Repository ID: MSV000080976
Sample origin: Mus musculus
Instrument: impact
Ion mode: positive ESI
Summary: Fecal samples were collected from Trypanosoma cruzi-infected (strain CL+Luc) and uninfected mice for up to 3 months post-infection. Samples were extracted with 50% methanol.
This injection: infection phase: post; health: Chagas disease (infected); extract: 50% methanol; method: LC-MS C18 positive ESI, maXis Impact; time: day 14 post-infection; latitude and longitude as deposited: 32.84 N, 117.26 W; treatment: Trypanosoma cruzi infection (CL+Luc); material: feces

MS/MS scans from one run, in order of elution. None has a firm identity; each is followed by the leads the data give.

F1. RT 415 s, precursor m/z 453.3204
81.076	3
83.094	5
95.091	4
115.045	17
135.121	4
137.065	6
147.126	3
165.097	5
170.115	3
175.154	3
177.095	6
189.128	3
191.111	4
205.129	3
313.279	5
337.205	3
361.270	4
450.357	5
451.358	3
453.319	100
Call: Best ion formula, uncertain: C24H46NaO6+. A better scan would help confirm this.

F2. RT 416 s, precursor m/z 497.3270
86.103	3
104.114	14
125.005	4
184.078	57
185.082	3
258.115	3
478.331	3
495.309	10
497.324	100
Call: Best ion formula, uncertain: C29H46NaO5+. A better scan would help confirm this.

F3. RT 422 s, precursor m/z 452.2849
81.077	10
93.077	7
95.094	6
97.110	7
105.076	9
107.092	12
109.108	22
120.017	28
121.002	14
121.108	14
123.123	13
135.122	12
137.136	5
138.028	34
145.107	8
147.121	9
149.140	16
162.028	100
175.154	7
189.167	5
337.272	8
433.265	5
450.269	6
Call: Best ion formula, uncertain: C25H42NO4S+. A better scan would help confirm this. Some main peaks are unassigned, so the spectrum may be mixed.

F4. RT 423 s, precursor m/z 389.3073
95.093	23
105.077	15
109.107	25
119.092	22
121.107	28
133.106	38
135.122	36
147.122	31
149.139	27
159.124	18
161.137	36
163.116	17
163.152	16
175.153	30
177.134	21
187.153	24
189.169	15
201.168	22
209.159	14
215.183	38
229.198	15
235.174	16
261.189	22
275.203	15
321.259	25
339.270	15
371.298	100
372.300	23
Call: [M+H-H2O]+ of C25H42O4; probably Methyl Deoxycholate, COC(=O)CCC(C)C1CCC2C3CCC4CC(O)CCC4(C)C3CC(O)C12C or a near isomer. Some main peaks are unassigned, so the spectrum may be mixed.

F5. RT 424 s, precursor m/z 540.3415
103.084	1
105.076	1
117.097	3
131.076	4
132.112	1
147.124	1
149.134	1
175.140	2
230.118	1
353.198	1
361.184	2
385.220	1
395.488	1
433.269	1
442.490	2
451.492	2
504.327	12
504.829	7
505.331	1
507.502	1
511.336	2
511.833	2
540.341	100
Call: Small ions: 149.134 C11H17+, 147.124 C5H15N4O+.

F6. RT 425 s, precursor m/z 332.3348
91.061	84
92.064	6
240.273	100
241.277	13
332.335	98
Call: Ion formula C23H42N+; adduct and structure open. A better scan would help confirm this. Some main peaks are unassigned, so the spectrum may be mixed.

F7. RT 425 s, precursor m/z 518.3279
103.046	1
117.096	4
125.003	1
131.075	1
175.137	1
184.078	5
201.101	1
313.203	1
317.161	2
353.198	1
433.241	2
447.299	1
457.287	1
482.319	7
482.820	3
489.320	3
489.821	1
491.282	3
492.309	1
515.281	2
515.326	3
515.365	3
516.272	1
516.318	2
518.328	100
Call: Best ion formula, uncertain: C26H49NO7P+. A better scan would help confirm this.

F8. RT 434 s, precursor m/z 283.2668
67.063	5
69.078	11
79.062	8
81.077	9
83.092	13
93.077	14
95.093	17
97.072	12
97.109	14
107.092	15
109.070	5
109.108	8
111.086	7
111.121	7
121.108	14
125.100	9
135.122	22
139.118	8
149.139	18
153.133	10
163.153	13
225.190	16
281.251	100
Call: Best ion formula, uncertain: C18H35O2+. Some main peaks are unassigned, so the spectrum may be mixed.

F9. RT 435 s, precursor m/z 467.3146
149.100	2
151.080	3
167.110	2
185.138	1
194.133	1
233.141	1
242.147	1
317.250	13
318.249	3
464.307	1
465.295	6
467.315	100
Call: Best ion formula, uncertain: C28H44NaO4+. A better scan would help confirm this.

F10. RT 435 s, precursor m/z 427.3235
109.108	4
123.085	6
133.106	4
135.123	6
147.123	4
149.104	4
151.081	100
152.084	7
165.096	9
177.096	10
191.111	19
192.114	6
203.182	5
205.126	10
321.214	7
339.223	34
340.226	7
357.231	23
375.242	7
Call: Likely formula C28H42O3 ([M+H]+, ion C28H43O3+). Some main peaks are unassigned, so the spectrum may be mixed.

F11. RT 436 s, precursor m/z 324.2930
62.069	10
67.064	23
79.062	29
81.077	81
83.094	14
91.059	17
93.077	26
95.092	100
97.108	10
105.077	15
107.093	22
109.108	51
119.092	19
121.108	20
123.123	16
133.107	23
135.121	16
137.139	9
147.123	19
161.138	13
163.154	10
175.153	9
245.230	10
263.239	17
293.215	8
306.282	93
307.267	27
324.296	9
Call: Best ion formula, uncertain: C20H38NO2+. A better scan would help confirm this. Some main peaks are unassigned, so the spectrum may be mixed.

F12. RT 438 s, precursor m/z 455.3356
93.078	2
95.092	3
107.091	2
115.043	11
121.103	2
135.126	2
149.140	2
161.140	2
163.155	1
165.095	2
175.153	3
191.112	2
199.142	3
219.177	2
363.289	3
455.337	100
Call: Best ion formula, uncertain: C24H48NaO6+. A better scan would help confirm this.

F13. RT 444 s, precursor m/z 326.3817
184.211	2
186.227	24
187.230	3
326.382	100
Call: Best ion formula, uncertain: C22H48N+. A better scan would help confirm this.

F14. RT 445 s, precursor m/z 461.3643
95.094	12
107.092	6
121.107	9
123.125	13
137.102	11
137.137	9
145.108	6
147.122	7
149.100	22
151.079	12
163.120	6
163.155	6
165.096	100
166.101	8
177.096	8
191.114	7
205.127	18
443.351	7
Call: Best ion formula, uncertain: C29H49O4+. A better scan would help confirm this. Some main peaks are unassigned, so the spectrum may be mixed.

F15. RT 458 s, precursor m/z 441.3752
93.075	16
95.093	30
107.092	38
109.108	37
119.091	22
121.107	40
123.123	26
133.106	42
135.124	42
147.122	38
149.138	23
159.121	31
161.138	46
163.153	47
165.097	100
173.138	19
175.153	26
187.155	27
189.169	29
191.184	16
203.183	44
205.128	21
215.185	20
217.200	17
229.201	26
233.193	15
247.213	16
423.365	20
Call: Ion formula C30H49O2+; adduct and structure open. A better scan would help confirm this. Some main peaks are unassigned, so the spectrum may be mixed.
